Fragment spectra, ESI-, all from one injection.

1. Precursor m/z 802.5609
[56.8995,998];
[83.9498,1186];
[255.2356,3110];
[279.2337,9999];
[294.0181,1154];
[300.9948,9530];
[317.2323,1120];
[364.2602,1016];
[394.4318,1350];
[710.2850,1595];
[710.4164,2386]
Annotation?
Ion formula C43H81NO10P-; adduct and structure open. This scan alone may not settle the call. Elutes at 8.0 min. Collision energy 40.

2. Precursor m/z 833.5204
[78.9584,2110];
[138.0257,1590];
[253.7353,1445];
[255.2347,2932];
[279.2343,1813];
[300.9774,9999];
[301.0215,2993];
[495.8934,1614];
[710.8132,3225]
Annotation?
Ion formula probably C43H78O13P-. This scan alone may not settle the call. Elutes at 8.0 min. Collision energy 40.

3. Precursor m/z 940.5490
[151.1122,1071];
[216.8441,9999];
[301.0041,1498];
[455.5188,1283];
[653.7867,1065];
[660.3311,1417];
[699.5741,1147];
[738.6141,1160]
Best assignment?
Ion formula probably C47H82F3NO12P-. Another ion of the same compound would help confirm this. Some main peaks are unassigned, so the spectrum may be mixed. Elutes at 8.0 min. Collision energy 40.

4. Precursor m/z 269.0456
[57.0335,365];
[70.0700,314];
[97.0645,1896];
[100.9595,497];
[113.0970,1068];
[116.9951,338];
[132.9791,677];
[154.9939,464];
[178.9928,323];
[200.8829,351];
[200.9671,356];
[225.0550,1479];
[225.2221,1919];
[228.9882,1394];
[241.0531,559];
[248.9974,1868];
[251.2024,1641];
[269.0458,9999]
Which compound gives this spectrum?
Ion formula probably C15H9O5-. The spectrum may be mixed. Elutes at 8.0 min. Collision energy 40.

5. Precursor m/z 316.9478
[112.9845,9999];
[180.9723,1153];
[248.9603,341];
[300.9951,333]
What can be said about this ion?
Reads as salt cluster ion (C5HO6F6Na2-). Estimated probability 0.95. Elutes at 8.1 min. Collision energy 40.

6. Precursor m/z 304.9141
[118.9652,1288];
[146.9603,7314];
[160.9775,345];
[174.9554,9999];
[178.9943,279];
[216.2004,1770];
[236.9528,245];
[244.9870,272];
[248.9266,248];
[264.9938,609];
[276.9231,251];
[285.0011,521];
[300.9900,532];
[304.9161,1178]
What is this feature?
Likely inorganic or metal-containing ion. Estimated probability 0.80. Elutes at 8.1 min. Collision energy 40.

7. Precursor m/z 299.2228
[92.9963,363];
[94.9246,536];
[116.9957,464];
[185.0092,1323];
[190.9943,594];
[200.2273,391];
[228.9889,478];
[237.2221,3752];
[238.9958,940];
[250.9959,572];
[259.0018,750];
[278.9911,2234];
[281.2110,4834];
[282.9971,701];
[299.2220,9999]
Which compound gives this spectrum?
Ion formula probably C17H31O4-. The call may need more than this one scan. The spectrum may be mixed. Elutes at 8.1 min. Collision energy 40.

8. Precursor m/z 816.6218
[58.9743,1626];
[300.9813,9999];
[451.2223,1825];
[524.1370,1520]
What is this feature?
Ion formula probably C45H86NO11-. Another ion of the same compound would help confirm this. Elutes at 8.1 min. Collision energy 40.

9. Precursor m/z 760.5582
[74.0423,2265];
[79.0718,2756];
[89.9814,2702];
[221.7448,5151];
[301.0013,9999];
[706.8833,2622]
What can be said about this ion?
Ion formula probably C41H78NO11-. This scan alone may not settle the call. Some main peaks are unassigned, so the spectrum may be mixed. Elutes at 8.1 min. Collision energy 40.

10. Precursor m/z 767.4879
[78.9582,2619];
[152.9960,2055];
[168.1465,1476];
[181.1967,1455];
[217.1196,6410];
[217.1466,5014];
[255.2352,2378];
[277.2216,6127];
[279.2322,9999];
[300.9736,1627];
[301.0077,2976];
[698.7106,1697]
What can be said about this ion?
C42H72O10P-; most likely C42H73O10P as [M-H]-. No structure assigned. Elutes at 8.1 min. Collision energy 40.

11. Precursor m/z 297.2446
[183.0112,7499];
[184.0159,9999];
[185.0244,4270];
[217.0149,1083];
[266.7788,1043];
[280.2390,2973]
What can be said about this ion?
Ion formula probably C18H33O3-. Some main peaks are unassigned, so the spectrum may be mixed. The spectrum may be mixed. Elutes at 8.1 min. Collision energy 40.

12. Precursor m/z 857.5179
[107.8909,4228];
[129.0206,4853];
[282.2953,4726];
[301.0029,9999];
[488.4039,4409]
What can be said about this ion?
Ion formula probably C45H78O13P-. This scan alone may not settle the call. The spectrum may be mixed. Elutes at 8.1 min. Collision energy 40.

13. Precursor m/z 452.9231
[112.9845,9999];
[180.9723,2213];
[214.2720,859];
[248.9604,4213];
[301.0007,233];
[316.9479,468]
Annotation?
Likely inorganic or metal-containing ion. Estimated probability 0.80. Elutes at 8.1 min. Collision energy 40.

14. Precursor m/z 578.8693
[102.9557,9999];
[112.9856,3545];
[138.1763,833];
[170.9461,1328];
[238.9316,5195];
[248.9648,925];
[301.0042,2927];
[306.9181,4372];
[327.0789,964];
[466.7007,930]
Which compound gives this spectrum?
Likely inorganic or metal-containing ion. Estimated probability 0.80. Elutes at 8.1 min. Collision energy 40.

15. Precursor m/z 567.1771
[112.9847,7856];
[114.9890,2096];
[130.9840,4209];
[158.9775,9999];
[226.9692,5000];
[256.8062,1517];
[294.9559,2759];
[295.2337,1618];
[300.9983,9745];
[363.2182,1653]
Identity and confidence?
Formula: undetermined. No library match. Elutes at 8.1 min. Collision energy 40.

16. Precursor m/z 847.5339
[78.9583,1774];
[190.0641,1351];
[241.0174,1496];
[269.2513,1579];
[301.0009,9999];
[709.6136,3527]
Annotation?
Ion formula probably C44H80O13P-. This scan alone may not settle the call. Elutes at 8.1 min. Collision energy 40.

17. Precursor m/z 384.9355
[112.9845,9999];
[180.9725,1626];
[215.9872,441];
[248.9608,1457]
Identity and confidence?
Reads as salt cluster ion (C6O6F9Na2-). Estimated probability 0.96. Elutes at 8.1 min. Collision energy 40.

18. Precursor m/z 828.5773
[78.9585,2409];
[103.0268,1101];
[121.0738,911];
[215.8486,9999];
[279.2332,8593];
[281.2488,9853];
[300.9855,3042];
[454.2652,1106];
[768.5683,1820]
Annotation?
Ion formula probably C45H83NO10P-. This scan alone may not settle the call. Elutes at 8.1 min. Collision energy 40.

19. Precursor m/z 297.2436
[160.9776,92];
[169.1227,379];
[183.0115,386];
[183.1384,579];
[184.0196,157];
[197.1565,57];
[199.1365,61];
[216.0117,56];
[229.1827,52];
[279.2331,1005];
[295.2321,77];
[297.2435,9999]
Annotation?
Ion formula C18H33O3-; adduct and structure open. Elutes at 8.1 min. Collision energy 40.

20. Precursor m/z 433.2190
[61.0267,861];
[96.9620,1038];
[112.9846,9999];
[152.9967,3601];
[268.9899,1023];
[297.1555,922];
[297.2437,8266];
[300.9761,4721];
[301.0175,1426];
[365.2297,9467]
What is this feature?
Ion formula probably C22H32F3O5-. Another ion of the same compound would help confirm this. Elutes at 8.1 min. Collision energy 40.

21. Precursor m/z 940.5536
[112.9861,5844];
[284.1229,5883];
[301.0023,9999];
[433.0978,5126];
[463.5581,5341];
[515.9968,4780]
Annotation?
Ion formula probably C47H82F3NO12P-. Another ion of the same compound would help confirm this. Elutes at 8.1 min. Collision energy 40.

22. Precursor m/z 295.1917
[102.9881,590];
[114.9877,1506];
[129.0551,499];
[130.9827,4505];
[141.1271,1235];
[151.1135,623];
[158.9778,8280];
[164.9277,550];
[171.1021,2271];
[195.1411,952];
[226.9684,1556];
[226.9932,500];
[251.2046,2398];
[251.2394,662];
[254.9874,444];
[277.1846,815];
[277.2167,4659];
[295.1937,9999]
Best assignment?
Formula: undetermined. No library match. The spectrum may be mixed. Elutes at 8.1 min. Collision energy 40.

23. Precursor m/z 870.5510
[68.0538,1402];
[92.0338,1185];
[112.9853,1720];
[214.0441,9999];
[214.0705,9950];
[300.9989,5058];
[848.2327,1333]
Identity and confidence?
Ion formula probably C46H81NO12P-. Elutes at 8.1 min. Collision energy 40.

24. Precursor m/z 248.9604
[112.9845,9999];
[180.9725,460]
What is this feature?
Reads as salt cluster ion (C4O4F6Na-). Estimated probability 0.97. Elutes at 8.1 min. Collision energy 40.

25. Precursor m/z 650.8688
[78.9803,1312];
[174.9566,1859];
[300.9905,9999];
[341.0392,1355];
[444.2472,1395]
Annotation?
Likely inorganic or metal-containing ion. This scan alone may not settle the call. Estimated probability 0.78. Elutes at 8.1 min. Collision energy 40.

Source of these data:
Organism or sample type: Triticum aestivum
Instrument: Thermo Q Exactive HF-X Orbitrap
Study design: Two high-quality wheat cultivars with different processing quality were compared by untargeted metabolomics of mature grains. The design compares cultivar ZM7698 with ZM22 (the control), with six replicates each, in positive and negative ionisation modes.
Sample: extract: 80% methanol; method: negative polarity, C18; strain: Zhoumai 22; material: grain; chromatography: Reversed phase; Thermo Hypersil GOLD C18 (100 x 2.1mm, 1.9um)
Data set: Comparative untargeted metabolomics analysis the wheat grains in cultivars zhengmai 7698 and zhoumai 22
